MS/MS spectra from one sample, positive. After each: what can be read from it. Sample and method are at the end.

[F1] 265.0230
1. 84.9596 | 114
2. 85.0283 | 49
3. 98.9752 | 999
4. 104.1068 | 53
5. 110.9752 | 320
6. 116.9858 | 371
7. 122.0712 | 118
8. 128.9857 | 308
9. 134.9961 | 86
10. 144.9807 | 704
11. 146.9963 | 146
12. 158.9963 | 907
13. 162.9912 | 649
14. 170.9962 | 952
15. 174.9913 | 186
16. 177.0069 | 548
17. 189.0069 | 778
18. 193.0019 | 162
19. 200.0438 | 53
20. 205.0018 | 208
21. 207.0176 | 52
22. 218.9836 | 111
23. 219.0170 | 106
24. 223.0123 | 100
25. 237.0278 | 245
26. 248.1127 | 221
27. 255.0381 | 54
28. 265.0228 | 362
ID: Reads as calcium adduct ion (CaC7H13O8+). RT 0.3 min.

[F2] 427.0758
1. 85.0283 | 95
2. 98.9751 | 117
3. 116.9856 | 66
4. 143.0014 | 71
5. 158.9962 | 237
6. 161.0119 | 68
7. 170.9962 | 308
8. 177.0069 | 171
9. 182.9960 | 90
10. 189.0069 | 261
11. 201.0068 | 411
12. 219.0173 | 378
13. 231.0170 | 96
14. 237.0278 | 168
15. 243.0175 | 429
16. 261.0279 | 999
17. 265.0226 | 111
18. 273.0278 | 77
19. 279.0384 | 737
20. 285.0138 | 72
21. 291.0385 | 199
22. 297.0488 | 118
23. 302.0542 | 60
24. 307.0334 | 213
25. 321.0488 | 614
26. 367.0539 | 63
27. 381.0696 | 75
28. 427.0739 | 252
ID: Mass differences fit C6H10O5 to 265.0226. Low-mass fragments fit 85.0283 C4H5O2+. RT 0.3 min.

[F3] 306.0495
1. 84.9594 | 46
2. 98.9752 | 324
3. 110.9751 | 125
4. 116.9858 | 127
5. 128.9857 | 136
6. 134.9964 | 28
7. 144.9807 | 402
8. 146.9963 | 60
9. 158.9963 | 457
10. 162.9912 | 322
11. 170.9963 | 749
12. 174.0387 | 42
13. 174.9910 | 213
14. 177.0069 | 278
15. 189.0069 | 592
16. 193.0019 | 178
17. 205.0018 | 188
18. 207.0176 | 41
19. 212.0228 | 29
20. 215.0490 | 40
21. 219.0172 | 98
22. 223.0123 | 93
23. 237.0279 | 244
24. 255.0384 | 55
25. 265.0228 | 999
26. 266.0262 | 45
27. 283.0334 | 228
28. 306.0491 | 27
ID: Reads as metal adduct ion. RT 0.3 min.

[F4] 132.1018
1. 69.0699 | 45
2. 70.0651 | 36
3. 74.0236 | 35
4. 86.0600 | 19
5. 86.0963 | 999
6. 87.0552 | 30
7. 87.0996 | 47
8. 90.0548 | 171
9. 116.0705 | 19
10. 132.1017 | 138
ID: [M+H]+ of C6H13NO2; a weak lead is Leucine, CC(C)CC(N)C(=O)O or something close to it. Likely class: Carboxylic acids and derivatives. RT 0.3 min.
Chance of each structure for C6H13NO2 [M+H]+: Leucine, CC(C)CC(N)C(=O)O 0.55; Isoleucine, CCC(C)C(N)C(=O)O 0.06; not listed 0.39
Fragment ions: 69.0699 C5H9+; 86.0963 C5H12N+; 90.0548 C3H8NO2+; 132.1017 C6H14NO2+ precursor

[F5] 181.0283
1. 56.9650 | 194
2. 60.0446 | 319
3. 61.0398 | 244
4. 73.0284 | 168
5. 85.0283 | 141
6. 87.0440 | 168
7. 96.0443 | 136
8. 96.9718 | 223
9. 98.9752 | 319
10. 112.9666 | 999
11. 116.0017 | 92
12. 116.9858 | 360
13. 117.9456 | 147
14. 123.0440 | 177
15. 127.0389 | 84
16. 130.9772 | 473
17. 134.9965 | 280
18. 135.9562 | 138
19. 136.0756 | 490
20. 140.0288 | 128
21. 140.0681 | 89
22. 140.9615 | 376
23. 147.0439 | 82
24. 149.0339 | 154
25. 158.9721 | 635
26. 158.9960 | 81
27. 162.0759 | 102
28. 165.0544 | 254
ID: Mass differences fit C5H8 to 112.9666. Low-mass fragments fit 87.0440 C4H7O2+, 85.0283 C4H5O2+, 73.0284 C3H5O2+, 60.0446 C2H6NO+. RT 0.3 min.

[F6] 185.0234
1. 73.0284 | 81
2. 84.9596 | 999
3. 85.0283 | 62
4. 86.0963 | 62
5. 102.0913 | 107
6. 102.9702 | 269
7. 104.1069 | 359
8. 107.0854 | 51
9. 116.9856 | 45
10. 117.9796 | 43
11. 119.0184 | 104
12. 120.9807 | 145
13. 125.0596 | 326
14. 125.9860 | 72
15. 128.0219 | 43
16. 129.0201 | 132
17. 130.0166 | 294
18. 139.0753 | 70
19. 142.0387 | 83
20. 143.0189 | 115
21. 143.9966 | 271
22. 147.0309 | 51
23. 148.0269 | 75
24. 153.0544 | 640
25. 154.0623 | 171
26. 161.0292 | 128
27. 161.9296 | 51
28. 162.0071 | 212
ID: Reads as calcium adduct ion (CaC5H9N2O3+). This scan alone may not settle the call. RT 0.3 min.

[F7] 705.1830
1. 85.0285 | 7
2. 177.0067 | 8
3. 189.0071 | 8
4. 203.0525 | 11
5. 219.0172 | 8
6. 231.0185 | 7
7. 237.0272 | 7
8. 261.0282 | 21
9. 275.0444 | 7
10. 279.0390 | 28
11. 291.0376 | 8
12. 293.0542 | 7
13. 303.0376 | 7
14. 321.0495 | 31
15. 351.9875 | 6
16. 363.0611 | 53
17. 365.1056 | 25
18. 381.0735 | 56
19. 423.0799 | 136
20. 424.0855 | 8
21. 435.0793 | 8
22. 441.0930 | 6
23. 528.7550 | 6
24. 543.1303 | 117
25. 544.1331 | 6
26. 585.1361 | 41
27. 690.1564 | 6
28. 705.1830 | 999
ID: Ion formula probably C27H38NaO20+. This scan alone may not settle the call. RT 0.3 min.

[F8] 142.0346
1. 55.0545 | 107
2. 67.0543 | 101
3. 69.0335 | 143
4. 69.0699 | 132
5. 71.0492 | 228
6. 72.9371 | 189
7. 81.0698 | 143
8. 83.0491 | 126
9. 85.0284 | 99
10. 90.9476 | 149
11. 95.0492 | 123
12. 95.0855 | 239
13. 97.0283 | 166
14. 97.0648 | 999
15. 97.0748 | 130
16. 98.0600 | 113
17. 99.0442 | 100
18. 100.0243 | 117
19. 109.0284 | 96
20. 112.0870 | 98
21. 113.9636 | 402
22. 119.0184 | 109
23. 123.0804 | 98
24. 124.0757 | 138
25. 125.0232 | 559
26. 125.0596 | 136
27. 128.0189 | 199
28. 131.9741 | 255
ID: Mass differences fit C2H2O to 100.0243. RT 0.3 min.

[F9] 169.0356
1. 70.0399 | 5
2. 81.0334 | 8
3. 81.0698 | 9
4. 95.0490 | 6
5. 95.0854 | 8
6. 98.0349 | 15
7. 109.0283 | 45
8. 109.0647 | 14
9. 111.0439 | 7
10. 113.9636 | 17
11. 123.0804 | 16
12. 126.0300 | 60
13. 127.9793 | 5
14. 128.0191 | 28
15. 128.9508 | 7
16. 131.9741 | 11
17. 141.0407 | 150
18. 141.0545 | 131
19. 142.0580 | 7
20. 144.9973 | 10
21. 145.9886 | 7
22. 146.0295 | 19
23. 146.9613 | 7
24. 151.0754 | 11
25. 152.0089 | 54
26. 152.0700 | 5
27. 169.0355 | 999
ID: Tentatively Uric acid, O=c1[nH]c(=O)c2[nH]c(O)nc2[nH]1 (C5H4N4O3, [M+H]+). RT 0.4 min.
Chance of each structure for C5H4N4O3 [M+H]+: Uric acid, O=c1[nH]c(=O)c2[nH]c(O)nc2[nH]1 0.58; not listed 0.42
Fragment ions: 98.0349 C3H4N3O+; 126.0300 C4H4N3O2+; 141.0407 C4H5N4O2+; 169.0355 C5H5N4O3+ precursor

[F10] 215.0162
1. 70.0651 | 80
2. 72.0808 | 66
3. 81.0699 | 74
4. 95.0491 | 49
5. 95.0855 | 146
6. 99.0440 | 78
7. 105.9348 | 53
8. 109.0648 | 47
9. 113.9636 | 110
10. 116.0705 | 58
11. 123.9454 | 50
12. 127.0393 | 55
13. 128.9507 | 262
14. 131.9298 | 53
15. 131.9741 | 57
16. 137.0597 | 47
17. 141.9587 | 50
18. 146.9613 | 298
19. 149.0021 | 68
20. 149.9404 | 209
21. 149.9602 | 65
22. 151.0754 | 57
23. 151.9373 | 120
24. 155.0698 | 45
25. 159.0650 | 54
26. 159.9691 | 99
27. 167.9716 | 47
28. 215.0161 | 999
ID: Reads as inorganic or metal-containing ion. RT 0.4 min.

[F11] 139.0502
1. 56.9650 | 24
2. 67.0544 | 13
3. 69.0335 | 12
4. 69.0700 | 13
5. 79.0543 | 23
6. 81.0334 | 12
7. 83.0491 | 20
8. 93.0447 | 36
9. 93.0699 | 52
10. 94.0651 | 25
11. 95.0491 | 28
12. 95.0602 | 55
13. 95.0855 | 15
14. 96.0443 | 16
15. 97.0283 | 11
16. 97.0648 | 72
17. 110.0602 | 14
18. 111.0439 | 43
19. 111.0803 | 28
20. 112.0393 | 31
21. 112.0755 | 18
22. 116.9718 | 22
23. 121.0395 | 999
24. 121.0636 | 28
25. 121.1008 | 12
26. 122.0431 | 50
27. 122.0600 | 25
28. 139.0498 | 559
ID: Tentatively Urocanic acid, O=C(O)C=Cc1cnc[nH]1 (C6H6N2O2, [M+H]+). RT 0.4 min.
Chance of each structure for C6H6N2O2 [M+H]+: Urocanic acid, O=C(O)C=Cc1cnc[nH]1 0.64; not listed 0.36
Fragment ions: 95.0602 C5H7N2+; 121.0395 C6H5N2O+; 139.0498 C6H7N2O2+ precursor

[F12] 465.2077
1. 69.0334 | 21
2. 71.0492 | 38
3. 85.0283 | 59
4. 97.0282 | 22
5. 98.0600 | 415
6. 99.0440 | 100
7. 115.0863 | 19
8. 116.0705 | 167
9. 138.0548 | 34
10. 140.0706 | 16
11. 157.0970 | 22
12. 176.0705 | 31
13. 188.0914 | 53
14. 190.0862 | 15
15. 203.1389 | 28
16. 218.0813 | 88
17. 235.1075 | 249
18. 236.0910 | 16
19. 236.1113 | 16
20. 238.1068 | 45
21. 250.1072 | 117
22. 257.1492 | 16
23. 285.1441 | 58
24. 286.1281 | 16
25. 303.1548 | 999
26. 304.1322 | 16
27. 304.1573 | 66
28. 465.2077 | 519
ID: [M+H]+ of C19H32N2O11; a weak lead is COC1=C(NC(CCC(N)=O)COC2OC(CO)C(O)C(O)C2O)CC(O)(CO)CC1=O or something close to it. RT 0.4 min.
Chance of each structure for C19H32N2O11 [M+H]+: COC1=C(NC(CCC(N)=O)COC2OC(CO)C(O)C(O)C2O)CC(O)(CO)CC1=O 0.26; COC1=C(NC(CCC(N)=O)COC2C(CO)OC(O)C(O)C2O)CC(O)(CO)CC1=O 0.13; not listed 0.61
Fragment ions: 85.0283 C4H5O2+; 98.0600 C5H8NO+; 99.0440 C5H7O2+; 116.0705 C5H10NO2+; 188.0914 C8H14NO4+; 218.0813 C12H12NO3+; 235.1075 C12H15N2O3+; 238.1068 C12H16NO4+; 250.1072 C13H16NO4+; 285.1441 C13H21N2O5+; 303.1548 C13H23N2O6+; 465.2077 C19H33N2O11+ precursor

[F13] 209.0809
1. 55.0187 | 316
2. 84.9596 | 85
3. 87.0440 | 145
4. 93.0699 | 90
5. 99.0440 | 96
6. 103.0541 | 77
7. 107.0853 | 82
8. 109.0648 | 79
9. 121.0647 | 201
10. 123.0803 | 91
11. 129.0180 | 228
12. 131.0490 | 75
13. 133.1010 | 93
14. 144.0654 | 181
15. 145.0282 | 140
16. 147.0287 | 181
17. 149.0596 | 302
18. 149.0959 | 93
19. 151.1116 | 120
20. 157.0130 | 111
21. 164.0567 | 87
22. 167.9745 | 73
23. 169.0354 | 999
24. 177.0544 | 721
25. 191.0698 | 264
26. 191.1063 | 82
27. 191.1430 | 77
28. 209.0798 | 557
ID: Ion formula C11H13O4+; adduct and structure open. RT 0.4 min.
Fragment ions: 55.0187 C3H3O+; 87.0440 C4H7O2+; 93.0699 C7H9+; 99.0440 C5H7O2+; 103.0541 C8H7+; 107.0853 C8H11+; 109.0648 C7H9O+; 121.0647 C8H9O+; 123.0803 C8H11O+; 129.0180 C5H5O4+; 131.0490 C9H7O+; 145.0282 C9H5O2+; 149.0596 C9H9O2+; 177.0544 C10H9O3+; 191.0698 C11H11O3+; 209.0798 C11H13O4+ precursor

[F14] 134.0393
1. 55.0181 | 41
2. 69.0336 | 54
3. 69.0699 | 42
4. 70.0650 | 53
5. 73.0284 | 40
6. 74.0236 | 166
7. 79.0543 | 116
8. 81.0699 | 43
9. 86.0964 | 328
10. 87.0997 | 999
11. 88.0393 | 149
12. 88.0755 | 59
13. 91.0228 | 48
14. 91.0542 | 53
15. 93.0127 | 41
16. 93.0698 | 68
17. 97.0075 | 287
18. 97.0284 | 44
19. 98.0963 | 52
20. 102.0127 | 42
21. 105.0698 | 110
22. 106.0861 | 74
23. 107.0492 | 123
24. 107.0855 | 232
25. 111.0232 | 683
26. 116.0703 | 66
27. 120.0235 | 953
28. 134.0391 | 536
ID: Unassigned. RT 0.4 min.

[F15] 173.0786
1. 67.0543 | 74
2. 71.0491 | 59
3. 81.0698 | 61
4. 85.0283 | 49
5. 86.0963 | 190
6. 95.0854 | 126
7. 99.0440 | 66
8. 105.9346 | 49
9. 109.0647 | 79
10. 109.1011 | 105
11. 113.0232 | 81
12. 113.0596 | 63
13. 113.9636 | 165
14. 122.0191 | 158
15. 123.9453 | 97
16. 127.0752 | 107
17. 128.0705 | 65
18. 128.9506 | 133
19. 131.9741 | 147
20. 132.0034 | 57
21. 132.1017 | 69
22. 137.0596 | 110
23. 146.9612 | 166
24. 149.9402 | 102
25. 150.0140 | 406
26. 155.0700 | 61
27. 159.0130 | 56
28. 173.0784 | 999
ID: Low-mass fragments fit 155.0700 C8H11O3+, 128.0705 C6H10NO2+, 113.0232 C5H5O3+, 99.0440 C5H7O2+. RT 0.4 min.

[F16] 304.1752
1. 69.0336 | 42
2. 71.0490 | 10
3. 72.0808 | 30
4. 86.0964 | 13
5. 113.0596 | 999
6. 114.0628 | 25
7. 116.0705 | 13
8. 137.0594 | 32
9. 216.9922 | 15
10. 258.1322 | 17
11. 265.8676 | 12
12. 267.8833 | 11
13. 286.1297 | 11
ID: Tentatively C=C(C)C(=O)OCCOCCOCCOC(=O)C(=C)C (C14H22O6, [M+NH4]+). RT 0.4 min.
Chance of each structure for C14H22O6 [M+NH4]+: C=C(C)C(=O)OCCOCCOCCOC(=O)C(=C)C 0.58; not listed 0.42
Fragment ions: 69.0336 C4H5O+; 113.0596 C6H9O2+

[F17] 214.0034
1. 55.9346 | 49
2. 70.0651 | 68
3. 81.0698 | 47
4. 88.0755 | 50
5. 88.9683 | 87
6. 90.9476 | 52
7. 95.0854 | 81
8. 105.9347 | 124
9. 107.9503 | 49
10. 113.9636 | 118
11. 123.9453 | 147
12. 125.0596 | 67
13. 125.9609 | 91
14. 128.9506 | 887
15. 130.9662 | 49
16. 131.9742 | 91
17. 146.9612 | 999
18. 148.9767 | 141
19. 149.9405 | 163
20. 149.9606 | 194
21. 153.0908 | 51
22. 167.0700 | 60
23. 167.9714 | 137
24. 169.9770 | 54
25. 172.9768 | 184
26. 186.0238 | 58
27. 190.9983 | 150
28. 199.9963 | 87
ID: Reads as inorganic or metal-containing ion. RT 0.4 min.

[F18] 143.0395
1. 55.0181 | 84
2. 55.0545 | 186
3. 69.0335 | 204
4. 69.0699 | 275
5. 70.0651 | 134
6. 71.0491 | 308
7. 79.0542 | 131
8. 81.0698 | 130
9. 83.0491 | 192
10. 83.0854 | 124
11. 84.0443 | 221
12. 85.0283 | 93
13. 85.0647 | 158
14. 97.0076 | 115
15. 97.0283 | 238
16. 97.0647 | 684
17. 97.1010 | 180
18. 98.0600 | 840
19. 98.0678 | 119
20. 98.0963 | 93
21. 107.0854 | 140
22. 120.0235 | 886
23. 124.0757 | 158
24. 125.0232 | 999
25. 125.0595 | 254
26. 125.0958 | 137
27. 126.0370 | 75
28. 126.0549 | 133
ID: Low-mass fragments fit 98.0600 C5H8NO+, 97.0647 C6H9O+, 84.0443 C4H6NO+, 83.0491 C5H7O+, 81.0698 C6H9+, 79.0542 C6H7+, 71.0491 C4H7O+, 70.0651 C4H8N+, 69.0699 C5H9+, 69.0335 C4H5O+. RT 0.5 min.

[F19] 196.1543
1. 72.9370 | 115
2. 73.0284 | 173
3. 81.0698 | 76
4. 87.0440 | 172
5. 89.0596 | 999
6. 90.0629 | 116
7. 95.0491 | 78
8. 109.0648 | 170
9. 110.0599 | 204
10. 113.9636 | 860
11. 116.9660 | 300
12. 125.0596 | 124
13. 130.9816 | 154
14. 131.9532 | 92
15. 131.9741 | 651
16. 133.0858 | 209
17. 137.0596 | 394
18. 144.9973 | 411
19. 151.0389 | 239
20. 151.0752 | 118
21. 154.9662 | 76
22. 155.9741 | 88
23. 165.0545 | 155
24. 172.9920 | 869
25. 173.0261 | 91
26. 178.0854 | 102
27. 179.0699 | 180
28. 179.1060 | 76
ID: Ion C8H22NO4+, likely [M+NH4]+ of C8H18O4; structure open. Some main peaks are unassigned, so the spectrum may be mixed. RT 0.5 min.

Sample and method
Source given for the study: built environment
Instrument: Q Exactive
Run details: surface location: floor_by_exit; setting: office building; extract: 50% ethanol; material: cloth surface swab; method: C18 positive ESI Q Exactive Plus
Title: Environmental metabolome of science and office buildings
